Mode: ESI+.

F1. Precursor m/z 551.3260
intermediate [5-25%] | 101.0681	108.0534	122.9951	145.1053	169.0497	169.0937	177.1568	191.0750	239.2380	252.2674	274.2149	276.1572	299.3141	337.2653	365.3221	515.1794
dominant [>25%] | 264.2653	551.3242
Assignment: Unassigned. Retention time: 585 s.

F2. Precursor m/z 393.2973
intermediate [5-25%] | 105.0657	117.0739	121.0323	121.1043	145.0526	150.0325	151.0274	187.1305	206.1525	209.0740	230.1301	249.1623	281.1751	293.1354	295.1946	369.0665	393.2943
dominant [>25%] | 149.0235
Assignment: Best ion formula, uncertain: C22H42NaO4+. This scan alone may not settle the call. Retention time: 586 s.

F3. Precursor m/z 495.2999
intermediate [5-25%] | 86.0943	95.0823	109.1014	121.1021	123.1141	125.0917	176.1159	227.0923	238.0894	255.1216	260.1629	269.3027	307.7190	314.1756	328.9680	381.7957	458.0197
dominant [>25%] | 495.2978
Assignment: The ion is C29H45NaO3P+. This ion alone may not settle the call. Retention time: 587 s.

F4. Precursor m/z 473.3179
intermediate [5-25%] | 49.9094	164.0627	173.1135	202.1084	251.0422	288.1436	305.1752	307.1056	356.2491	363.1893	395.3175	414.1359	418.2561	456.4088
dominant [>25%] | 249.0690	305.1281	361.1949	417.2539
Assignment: The ion is C29H46O3P+. This scan alone may not settle the call. Retention time: 587 s.

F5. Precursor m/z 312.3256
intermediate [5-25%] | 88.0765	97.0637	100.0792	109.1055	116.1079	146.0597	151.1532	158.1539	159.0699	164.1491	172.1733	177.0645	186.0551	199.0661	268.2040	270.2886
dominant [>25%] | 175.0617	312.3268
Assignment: Best ion formula, uncertain: C20H42NO+. This scan alone may not settle the call. Retention time: 592 s.

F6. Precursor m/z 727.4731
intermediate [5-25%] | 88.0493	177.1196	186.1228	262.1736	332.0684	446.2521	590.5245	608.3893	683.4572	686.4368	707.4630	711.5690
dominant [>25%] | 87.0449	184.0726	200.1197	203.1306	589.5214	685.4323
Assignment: Precursor loses HF to 707.4630. Small ions: 87.0449 C4H7O2+. Retention time: 598 s.

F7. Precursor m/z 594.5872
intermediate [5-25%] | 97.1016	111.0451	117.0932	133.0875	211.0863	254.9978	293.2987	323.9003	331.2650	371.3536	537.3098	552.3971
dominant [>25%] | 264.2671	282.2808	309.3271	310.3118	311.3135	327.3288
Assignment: Small ions: 111.0451 C6H7O2+, 97.1016 C7H13+. Retention time: 604 s.

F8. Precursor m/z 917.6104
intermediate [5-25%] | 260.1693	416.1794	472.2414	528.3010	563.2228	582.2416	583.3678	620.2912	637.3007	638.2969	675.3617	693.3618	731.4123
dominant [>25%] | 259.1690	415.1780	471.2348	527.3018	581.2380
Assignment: [M+H]+ of C56H84O10, probably CC(C)(C)c1cc(CCC(=O)OCC(CO)(COC(=O)CCc2cc(C(C)(C)C)c(O)c(C(C)(C)C)c2)COC(=O)CCc2cc(C(C)(C)C)c(O)c(C(C)(C)C)c2)cc(C(C)(C)C)c1O. Retention time: 606 s.
Chance of each structure for C56H84O10 [M+H]+: CC(C)(C)c1cc(CCC(=O)OCC(CO)(COC(=O)CCc2cc(C(C)(C)C)c(O)c(C(C)(C)C)c2)COC(=O)CCc2cc(C(C)(C)C)c(O)c(C(C)(C)C)c2)cc(C(C)(C)C)c1O (0.70) | not listed (0.30)
Annotated peaks: 259.1690 C17H23O2+ | 415.1780 C23H27O7+ | 527.3018 C31H43O7+ | 581.2380 C32H37O10+ | 583.3678 C35H51O7+ | 637.3007 C36H45O10+ | 693.3618 C40H53O10+ | 731.4123 C44H59O9+

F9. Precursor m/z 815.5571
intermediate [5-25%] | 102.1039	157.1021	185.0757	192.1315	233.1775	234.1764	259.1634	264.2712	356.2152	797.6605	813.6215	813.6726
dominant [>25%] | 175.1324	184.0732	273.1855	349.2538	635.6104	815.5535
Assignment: Small ions: 157.1021 C12H13+, 102.1039 C4H12N3+. Retention time: 611 s.

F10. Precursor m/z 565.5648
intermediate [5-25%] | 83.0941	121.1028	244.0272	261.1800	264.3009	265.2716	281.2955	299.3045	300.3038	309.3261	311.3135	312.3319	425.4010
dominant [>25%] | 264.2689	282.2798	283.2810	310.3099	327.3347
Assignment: [M+H]+ of C36H72N2O2; a weak lead is N-[2-(hexadecanoylamino)ethyl]octadecanamide, CCCCCCCCCCCCCCCCCC(=O)NCCNC(=O)CCCCCCCCCCCCCCC or something close to it. Retention time: 612 s.
Chance of each structure for C36H72N2O2 [M+H]+: N-[2-(hexadecanoylamino)ethyl]octadecanamide, CCCCCCCCCCCCCCCCCC(=O)NCCNC(=O)CCCCCCCCCCCCCCC (0.70) | not listed (0.30)
Annotated peaks: 264.2689 C18H34N+ | 281.2955 C18H37N2+ | 282.2798 C18H36NO+ | 299.3045 C18H39N2O+ | 309.3261 C20H41N2+ | 310.3099 C20H40NO+ | 327.3347 C20H43N2O+

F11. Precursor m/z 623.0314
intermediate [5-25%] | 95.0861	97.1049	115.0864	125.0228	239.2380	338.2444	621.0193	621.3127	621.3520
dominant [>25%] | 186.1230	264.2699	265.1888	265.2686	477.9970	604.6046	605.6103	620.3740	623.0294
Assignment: Small ions: 115.0864 C5H11N2O+, 95.0861 C7H11+. Retention time: 614 s.

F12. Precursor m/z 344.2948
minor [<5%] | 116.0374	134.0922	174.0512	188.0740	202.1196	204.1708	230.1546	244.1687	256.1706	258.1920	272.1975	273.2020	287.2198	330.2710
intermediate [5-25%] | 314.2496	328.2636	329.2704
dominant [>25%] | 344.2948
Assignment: Best ion formula, uncertain: C23H38NO+. Retention time: 615 s.
Annotated peaks: 230.1546 C15H20NO+ | 244.1687 C16H22NO+ | 314.2496 C21H32NO+ (loss of C2H6) | 328.2636 C22H34NO+ (loss of CH4) | 344.2948 C23H38NO+ (precursor)

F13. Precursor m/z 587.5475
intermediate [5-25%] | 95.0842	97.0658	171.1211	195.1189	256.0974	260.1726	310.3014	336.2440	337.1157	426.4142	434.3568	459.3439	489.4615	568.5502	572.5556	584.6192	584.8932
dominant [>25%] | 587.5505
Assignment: Best ion formula, uncertain: C36H72N2NaO2+. This ion alone may not settle the call. Retention time: 616 s.

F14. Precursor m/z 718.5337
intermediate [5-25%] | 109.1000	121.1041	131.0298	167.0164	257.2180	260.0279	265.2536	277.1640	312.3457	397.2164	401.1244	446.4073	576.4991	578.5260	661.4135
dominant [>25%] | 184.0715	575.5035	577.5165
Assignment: Best ion formula, uncertain: C39H77NO8P+. Class: Glycerophospholipids. Retention time: 619 s.
Annotated peaks: 109.1000 C8H13+ | 265.2536 C18H33O+ | 575.5035 C37H67O4+ | 576.4991 C36H66NO4+ | 577.5165 C37H69O4+ | 578.5260 C33H73NO4P+

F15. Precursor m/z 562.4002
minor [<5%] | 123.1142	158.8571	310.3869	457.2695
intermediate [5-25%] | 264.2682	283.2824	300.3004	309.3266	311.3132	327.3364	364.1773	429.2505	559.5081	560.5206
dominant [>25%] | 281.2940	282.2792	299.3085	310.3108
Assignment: Best ion formula, uncertain: C33H57NO4P+. Retention time: 624 s.
Chance of each structure for C33H53O4P [M+NH4]+: bis(2,4-ditert-butylphenyl) pentyl phosphate, CCCCCOP(=O)(Oc1ccc(C(C)(C)C)cc1C(C)(C)C)Oc1ccc(C(C)(C)C)cc1C(C)(C)C (0.12) | not listed (0.88)
Annotated peaks: 264.2682 C18H34N+ | 282.2792 C18H36NO+ | 310.3108 C20H40NO+

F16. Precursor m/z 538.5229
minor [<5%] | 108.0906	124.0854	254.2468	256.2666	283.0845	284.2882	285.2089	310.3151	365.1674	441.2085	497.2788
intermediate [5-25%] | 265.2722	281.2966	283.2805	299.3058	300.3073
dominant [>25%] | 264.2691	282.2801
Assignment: Tentatively the lipid Cer 34:1;O2 (C34H67NO3, [M+H]+). This scan alone may not settle the call. Retention time: 625 s.
Annotated peaks: 264.2691 C18H34N+ | 282.2801 C18H36NO+

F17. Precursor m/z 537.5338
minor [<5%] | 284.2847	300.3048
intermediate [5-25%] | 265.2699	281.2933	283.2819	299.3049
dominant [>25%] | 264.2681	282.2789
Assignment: Best ion formula, uncertain: C34H69N2O2+. Retention time: 628 s.
Chance of each structure for C34H68N2O2 [M+H]+: N-[2-(hexadecanoylamino)ethyl]hexadecanamide, CCCCCCCCCCCCCCCC(=O)NCCNC(=O)CCCCCCCCCCCCCCC (0.33) | N-(2-aminoethyl)-N-hexadecanoylhexadecanamide, CCCCCCCCCCCCCCCC(=O)N(CCN)C(=O)CCCCCCCCCCCCCCC (0.04) | not listed (0.63)
Annotated peaks: 264.2681 C18H34N+ | 281.2933 C18H37N2+ | 282.2789 C18H36NO+ | 299.3049 C18H39N2O+

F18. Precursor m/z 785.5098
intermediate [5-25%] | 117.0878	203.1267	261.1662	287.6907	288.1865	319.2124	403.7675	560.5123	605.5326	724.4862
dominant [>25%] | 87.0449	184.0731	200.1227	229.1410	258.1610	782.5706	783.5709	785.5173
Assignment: Tentatively the lipid PS 35:5 (C41H70NO10P, [M+NH4]+). Retention time: 628 s.
Annotated peaks: 87.0449 C4H7O2+ | 184.0731 C5H15NO4P+ | 203.1267 C10H19O4+

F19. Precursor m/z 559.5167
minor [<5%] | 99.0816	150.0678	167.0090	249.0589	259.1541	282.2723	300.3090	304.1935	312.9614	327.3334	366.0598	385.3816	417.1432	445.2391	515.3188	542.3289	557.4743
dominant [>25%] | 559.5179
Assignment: The ion is C34H68N2NaO2+. This ion alone may not settle the call. Retention time: 632 s.

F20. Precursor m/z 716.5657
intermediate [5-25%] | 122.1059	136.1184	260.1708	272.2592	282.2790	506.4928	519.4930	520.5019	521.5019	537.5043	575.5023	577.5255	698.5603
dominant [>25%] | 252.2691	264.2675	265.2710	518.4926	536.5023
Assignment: Tentatively the lipid HexCer 34:1;O3 (C40H77NO9, [M+H]+). Retention time: 638 s.
Annotated peaks: 252.2691 C17H34N+ | 264.2675 C18H34N+ | 272.2592 C16H34NO2+ | 282.2790 C18H36NO+ | 506.4928 C33H64NO2+ | 518.4926 C34H64NO2+ | 536.5023 C34H66NO3+ | 537.5043 C38H65O+ | 575.5023 C37H67O4+ | 698.5603 C40H76NO8+ (loss of H2O)

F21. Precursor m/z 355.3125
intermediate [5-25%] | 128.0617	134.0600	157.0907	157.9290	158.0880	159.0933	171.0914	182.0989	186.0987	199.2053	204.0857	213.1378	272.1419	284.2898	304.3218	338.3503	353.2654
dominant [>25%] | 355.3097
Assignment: Best ion formula, uncertain: C24H39N2+. Retention time: 642 s.

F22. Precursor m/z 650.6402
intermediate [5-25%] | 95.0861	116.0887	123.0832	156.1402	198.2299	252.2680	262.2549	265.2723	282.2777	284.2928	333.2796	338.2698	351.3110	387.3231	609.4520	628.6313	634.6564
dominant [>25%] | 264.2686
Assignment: Tentatively the lipid Cer 42:1;O2 (C42H83NO3, [M+H]+). This scan alone may not settle the call. Retention time: 645 s.
Annotated peaks: 95.0861 C7H11+ | 252.2680 C17H34N+ | 262.2549 C18H32N+ | 264.2686 C18H34N+ | 282.2777 C18H36NO+ | 284.2928 C18H38NO+ | 333.2796 C22H37O2+

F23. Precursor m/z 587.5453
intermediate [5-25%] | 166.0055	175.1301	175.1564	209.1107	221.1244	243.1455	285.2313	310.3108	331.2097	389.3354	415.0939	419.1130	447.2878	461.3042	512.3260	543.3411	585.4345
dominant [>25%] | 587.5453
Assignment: The ion is C36H72N2NaO2+. This ion alone may not settle the call. Retention time: 650 s.

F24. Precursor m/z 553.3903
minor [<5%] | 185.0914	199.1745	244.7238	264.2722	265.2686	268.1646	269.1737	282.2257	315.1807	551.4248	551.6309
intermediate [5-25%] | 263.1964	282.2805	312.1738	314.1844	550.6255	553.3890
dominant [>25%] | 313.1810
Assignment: Best ion formula, uncertain: C30H58NaO5S+. Retention time: 653 s.
Chance of each structure for C30H58O5S [M+Na]+: Didodecyl 3,3'-sulphinylbispropionate, CCCCCCCCCCCCOC(=O)CC[S+]([O-])CCC(=O)OCCCCCCCCCCCC (0.35) | not listed (0.65)
Annotated peaks: 263.1964 C15H28NaO2+ | 553.3890 C30H58NaO5S+ (precursor)

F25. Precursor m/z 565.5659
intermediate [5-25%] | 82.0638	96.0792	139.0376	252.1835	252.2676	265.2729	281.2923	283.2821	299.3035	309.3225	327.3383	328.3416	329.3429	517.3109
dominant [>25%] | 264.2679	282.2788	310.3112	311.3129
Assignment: Best ion formula, uncertain: C36H73N2O2+. This scan alone may not settle the call. Retention time: 656 s.
Chance of each structure for C36H72N2O2 [M+H]+: N-[2-(hexadecanoylamino)ethyl]octadecanamide, CCCCCCCCCCCCCCCCCC(=O)NCCNC(=O)CCCCCCCCCCCCCCC (0.15) | N-[4-(hexadecanoylamino)butyl]hexadecanamide, CCCCCCCCCCCCCCCC(=O)NCCCCNC(=O)CCCCCCCCCCCCCCC (0.03) | not listed (0.82)
Annotated peaks: 82.0638 C5H8N+ | 252.2676 C17H34N+ | 264.2679 C18H34N+ | 282.2788 C18H36NO+ | 299.3035 C18H39N2O+ | 310.3112 C20H40NO+ | 327.3383 C20H43N2O+

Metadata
Study organism: Homo sapiens
Instrument: maXis
Preparation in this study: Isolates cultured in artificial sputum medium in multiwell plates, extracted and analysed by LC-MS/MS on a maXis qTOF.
Medium: artificial sputum medium
Material: culture
Data set: CF Strains ASM Media
